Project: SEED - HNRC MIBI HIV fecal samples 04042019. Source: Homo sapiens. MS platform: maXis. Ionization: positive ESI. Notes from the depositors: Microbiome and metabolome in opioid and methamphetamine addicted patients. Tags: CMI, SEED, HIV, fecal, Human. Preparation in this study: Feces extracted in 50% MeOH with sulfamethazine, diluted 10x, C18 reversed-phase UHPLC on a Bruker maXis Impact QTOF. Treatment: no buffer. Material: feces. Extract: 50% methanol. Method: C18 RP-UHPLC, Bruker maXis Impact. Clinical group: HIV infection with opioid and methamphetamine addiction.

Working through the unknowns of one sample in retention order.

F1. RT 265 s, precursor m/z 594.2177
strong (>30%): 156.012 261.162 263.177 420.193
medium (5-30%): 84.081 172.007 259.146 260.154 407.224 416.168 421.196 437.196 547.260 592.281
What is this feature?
By mass alone: 84.081 C5H10N+. Commonly read as 84.081 (lysine or pipecolate immonium), though other structures fit.

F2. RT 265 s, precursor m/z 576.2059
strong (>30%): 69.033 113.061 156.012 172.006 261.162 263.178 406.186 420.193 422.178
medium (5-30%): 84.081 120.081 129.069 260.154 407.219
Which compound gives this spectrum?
By mass alone: 129.069 C10H9+, 69.033 C4H5O+.

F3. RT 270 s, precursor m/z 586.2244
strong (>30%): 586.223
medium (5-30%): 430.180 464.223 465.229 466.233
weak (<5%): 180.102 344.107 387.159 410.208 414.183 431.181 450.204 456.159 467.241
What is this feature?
Ranked ion formulas (unconfirmed): C34H36NO6S+ (94% of fragment height); C30H36NO11+ (91% of fragment height).
